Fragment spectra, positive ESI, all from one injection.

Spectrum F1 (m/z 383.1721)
91.0543;80 "C7H7+"
106.0652;1000 "C7H8N+"
118.0650;79 "C8H8N+"
120.0807;42 "C8H10N+"
146.0602;43 "C9H8NO+"
148.0757;178 "C9H10NO+"
163.0862;74 "C9H11N2O+"
176.0703;79 "C10H10NO2+"
191.0816;75 "C10H11N2O2+"
193.0971;258 "C10H13N2O2+"
194.0964;47 "C14H12N+"
222.0918;95 "C15H12NO+"
252.0722;98
279.1121;72 "C17H15N2O2+"
Result: Likely formula C20H22N4O4 ([M+H]+, ion C20H23N4O4+). Observed at 8.2 min.

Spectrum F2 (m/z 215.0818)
84.9599;78
86.0964;111
158.9276;48
169.0760;1000 "C11H9N2+ (loss of CH2O2)"
176.9384;67
187.1438;54
194.9491;60
215.0816;546 "C12H11N2O2+ (precursor)"
Result: Best ion formula, uncertain: C12H11N2O2+. Observed at 8.1 min.
Chance of each structure for C12H10N2O2 [M+H]+: 4,9-dihydro-3H-pyrido[3,4-b]indole-3-carboxylic acid, O=C(O)C1Cc2c([nH]c3ccccc23)C=N1, p=18%; none of these, p=82%

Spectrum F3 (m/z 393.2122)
86.0965;312 "C5H12N+"
87.0553;43 "C3H7N2O+"
120.0808;1000 "C8H10N+"
141.1024;69 "C7H13N2O+"
143.1179;46 "C7H15N2O+"
155.1177;45 "C8H15N2O+"
166.0863;67 "C9H12NO2+"
200.1395;139 "C9H18N3O2+"
217.0965;105 "C12H13N2O2+"
229.1186;61 "C10H17N2O4+"
234.1239;50 "C12H16N3O2+"
245.0928;66 "C13H13N2O3+"
246.1453;65 "C10H20N3O4+"
262.1197;147 "C15H18O4+•"
330.1817;73 "C18H24N3O3+ (loss of CH5NO2)"
393.2105;202 "C19H29N4O5+ (precursor)"
Result: Likely formula C19H28N4O5 ([M+H]+, ion C19H29N4O5+). Observed at 8.1 min.
Chance of each structure for C19H28N4O5 [M+H]+: Phe-Asn-Ile, CCC(C)C(NC(=O)C(CC(N)=O)NC(=O)C(N)Cc1ccccc1)C(=O)O, p=12%; Phe-Asn-Leu, CC(C)CC(NC(=O)C(CC(N)=O)NC(=O)C(N)Cc1ccccc1)C(=O)O, p=4%; none of these, p=84%

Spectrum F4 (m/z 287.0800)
79.0543;51 "C6H7+"
81.0700;134 "C6H9+"
97.0051;205 "CH6O3P+"
99.0805;130 "C6H11O+"
111.0203;62 "C2H8O3P+"
128.0712;53
135.0205;124 "C4H8O3P+"
177.0675;1000 "C7H14O3P+ (piece *CC1(CC)COP(C)(=O)OC1)"
243.0885;84
287.0797;761 "C9H21O6P2+ (precursor)"
Result: [M+H]+ of C9H20O6P2, probably CCC1(COP(C)(=O)OC)COP(C)(=O)OC1. Likely class: Organooxygen compounds. Observed at 8.2 min.
Chance of each structure for C9H20O6P2 [M+H]+: CCC1(COP(C)(=O)OC)COP(C)(=O)OC1, p=77%; none of these, p=23%

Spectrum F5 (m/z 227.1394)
70.0655;119 "C4H8N+"
78.0252;60
84.0806;66 "C5H10N+"
86.0602;380 "C4H8NO+"
86.0965;1000 "C5H12N+"
89.9495;74
90.9767;181
100.1121;433 "C6H14N+"
121.1017;86 "C9H13+"
123.0803;238 "C8H11O+"
153.1388;240 "C9H17N2+ (loss of C2H2O3)"
181.0756;430
181.1335;215 "C10H17N2O+ (loss of CH2O2)"
185.9284;86
203.9381;203
208.9446;105
209.1642;99
227.1398;386 "C11H19N2O3+ (precursor)"
Result: Best ion formula, uncertain: C11H19N2O3+. Observed at 8.2 min.

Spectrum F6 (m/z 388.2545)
86.0965;150
87.0443;40 "C4H7O2+"
89.0598;1000 "C4H9O2+ (piece *CCOCCO)"
133.0858;559 "C6H13O3+ (piece *CCOCCOCCO)"
177.1120;215 "C8H17O4+ (piece *CCOCCOCCOCCO)"
371.2268;242 "C16H35O9+ (loss of NH3)"
Result: [M+NH4]+ of C16H34O9, probably Octaethylene glycol, OCCOCCOCCOCCOCCOCCOCCOCCO. Likely class: Organooxygen compounds. Observed at 8.1 min.
Chance of each structure for C16H34O9 [M+NH4]+: Octaethylene glycol, OCCOCCOCCOCCOCCOCCOCCOCCO, p=90%; none of these, p=10%

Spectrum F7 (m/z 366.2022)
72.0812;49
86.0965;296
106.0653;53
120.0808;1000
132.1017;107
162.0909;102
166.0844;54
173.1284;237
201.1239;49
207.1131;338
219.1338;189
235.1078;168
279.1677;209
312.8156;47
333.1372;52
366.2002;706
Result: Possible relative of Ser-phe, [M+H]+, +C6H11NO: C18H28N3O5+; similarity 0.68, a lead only. Ranked ion formulas (unconfirmed): C18H28N3O5+, score 0.73. Top candidate: [M+H]+ of C18H27N3O5. Under C18H28N3O5+: main product ions: 235.1078 C12H15N2O3+, 219.1338 C9H19N2O4+, 207.1131 C11H15N2O2+, 201.1239 C9H17N2O3+, 173.1284 C8H17N2O2+, 162.0909 C10H12NO+, 132.1017 C6H14NO2+, 120.0808 C8H10N+, 106.0653 C7H8N+, 86.0965 C5H12N+, 72.0812 C4H10N+. Observed at 8.1 min.

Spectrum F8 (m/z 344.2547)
70.0656;109 "C4H8N+"
72.0810;580 "C4H10N+"
86.0965;1000 "C5H12N+"
116.0706;51 "C5H10NO2+"
132.1022;44 "C6H14NO2+"
144.1022;162 "C7H14NO2+"
173.1274;41
185.1648;625 "C10H21N2O+"
213.1598;250 "C11H21N2O2+"
Result: [M+H]+ of C17H33N3O4; a weak lead is Val-Leu-Ile, CCC(C)C(NC(=O)C(CC(C)C)NC(=O)C(N)C(C)C)C(=O)O or something close to it. Observed at 8.1 min.
Chance of each structure for C17H33N3O4 [M+H]+: Val-Ile-Ile, CCC(C)C(NC(=O)C(NC(=O)C(N)C(C)C)C(C)CC)C(=O)O, p=6%; Val-Ile-Leu, CCC(C)C(NC(=O)C(N)C(C)C)C(=O)NC(CC(C)C)C(=O)O, p=4%; Val-Leu-Ile, CCC(C)C(NC(=O)C(CC(C)C)NC(=O)C(N)C(C)C)C(=O)O, p=3%; none of these, p=87%

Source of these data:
Organisms in the study include: Penicillium, Ampelomyces
MS platform: Q Exactive
Study design: Validation of annotations of leucinostatins and streptomycins in culture extracts of a fungal symbiont (Penicillium/Ampelomyces). Authentic compounds were co-injected with the extract, with blank injections between samples.
Material: fungal mycelium culture extract
Method: Q Exactive, Scherzo column
Time: 1 week
Dataset: Fungal symbiont annotation validation
